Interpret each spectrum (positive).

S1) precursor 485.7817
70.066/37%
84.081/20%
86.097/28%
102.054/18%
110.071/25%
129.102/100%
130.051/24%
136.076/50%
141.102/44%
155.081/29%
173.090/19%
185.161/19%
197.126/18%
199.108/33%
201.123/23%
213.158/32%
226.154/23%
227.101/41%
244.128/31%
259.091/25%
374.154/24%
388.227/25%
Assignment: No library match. Formula: undetermined. Small ions: 136.076 C8H10NO+, 130.051 C5H8NO3+, 129.102 C6H13N2O+, 110.071 C5H8N3+, 86.097 C5H12N+, 84.081 C5H10N+, 70.066 C4H8N+. Commonly read as 136.076 (tyrosine immonium), 110.071 (histidine immonium), 86.097 (leucine or isoleucine immonium), though other structures fit. It comes off at 3.5 min.

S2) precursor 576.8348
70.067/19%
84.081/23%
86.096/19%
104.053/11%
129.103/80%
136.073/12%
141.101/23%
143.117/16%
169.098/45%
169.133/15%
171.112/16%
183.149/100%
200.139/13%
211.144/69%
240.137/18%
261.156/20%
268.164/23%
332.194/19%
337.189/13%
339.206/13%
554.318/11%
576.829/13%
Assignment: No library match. Formula: undetermined. Small ions: 129.103 C6H13N2O+, 86.096 C5H12N+, 84.081 C5H10N+. Commonly read as 86.096 (leucine or isoleucine immonium), 84.081 (lysine or pipecolate immonium), though other structures fit. It comes off at 3.6 min.

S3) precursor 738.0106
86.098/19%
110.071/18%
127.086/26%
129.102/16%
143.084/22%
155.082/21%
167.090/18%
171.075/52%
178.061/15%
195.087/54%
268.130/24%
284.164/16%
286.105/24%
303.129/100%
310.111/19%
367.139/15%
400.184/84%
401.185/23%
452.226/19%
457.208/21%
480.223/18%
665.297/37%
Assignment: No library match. Formula: undetermined. Small ions: 155.082 C7H11N2O2+, 129.102 C6H13N2O+, 110.071 C5H8N3+. Commonly read as 110.071 (histidine immonium), though other structures fit. It comes off at 3.6 min.

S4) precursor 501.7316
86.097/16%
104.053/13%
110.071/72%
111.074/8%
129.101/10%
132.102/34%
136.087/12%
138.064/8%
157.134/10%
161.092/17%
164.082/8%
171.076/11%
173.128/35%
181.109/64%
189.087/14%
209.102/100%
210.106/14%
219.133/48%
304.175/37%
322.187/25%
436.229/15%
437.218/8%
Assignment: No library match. Formula: undetermined. Small ions: 171.076 C7H11N2O3+, 161.092 C6H13N2O3+, 136.087 C7H10N3+, 110.071 C5H8N3+. Commonly read as 110.071 (histidine immonium), though other structures fit. It comes off at 3.6 min.

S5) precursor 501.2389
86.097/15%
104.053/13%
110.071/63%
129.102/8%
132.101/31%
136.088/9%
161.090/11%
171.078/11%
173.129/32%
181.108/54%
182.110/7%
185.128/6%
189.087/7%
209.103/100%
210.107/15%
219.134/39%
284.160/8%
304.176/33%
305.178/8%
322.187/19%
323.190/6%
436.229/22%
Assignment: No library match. Formula: undetermined. Small ions: 129.102 C6H13N2O+, 86.097 C5H12N+. It comes off at 3.6 min.

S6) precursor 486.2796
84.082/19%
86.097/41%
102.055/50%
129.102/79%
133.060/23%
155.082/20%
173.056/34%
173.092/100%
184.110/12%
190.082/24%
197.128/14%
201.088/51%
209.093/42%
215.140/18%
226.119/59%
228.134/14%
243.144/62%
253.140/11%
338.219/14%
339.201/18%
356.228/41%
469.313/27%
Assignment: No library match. Formula: undetermined. Small ions: 173.092 C7H13N2O3+, 173.056 C6H9N2O4+, 102.055 C4H8NO2+, 86.097 C5H12N+, 84.082 C5H10N+. Commonly read as 86.097 (leucine or isoleucine immonium), 84.082 (lysine or pipecolate immonium), though other structures fit. It comes off at 3.6 min.

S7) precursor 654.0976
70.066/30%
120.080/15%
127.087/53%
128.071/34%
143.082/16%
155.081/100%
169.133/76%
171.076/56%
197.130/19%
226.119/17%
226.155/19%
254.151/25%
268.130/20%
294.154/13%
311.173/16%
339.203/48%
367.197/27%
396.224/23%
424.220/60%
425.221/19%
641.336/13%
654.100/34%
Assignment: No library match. Formula: undetermined. Small ions: 171.076 C7H11N2O3+, 143.082 C6H11N2O2+, 128.071 C6H10NO2+, 127.087 C6H11N2O+, 120.080 C8H10N+. It comes off at 3.8 min.

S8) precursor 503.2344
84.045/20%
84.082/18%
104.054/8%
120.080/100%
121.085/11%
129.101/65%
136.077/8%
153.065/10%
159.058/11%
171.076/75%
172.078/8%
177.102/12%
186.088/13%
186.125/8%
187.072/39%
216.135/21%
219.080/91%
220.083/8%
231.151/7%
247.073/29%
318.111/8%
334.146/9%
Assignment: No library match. Formula: undetermined. Small ions: 171.076 C7H11N2O3+, 120.080 C8H10N+, 84.082 C5H10N+, 84.045 C4H6NO+. Commonly read as 120.080 (phenylalanine immonium), 84.082 (lysine or pipecolate immonium), 84.045 (glutamate or glutamine fragment), though other structures fit. It comes off at 3.8 min.

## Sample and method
Source given for the study: food metagenome
Mass spectrometer: maXis
Study design: Untargeted metabolomics of diverse complex food samples, including condiments, sauces, spices and sweeteners, extracted with ethanol. The study is a survey of food chemistry with no designed group comparison.
Preparation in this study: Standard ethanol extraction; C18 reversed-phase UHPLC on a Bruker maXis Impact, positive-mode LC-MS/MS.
Extract: ethanol
Method: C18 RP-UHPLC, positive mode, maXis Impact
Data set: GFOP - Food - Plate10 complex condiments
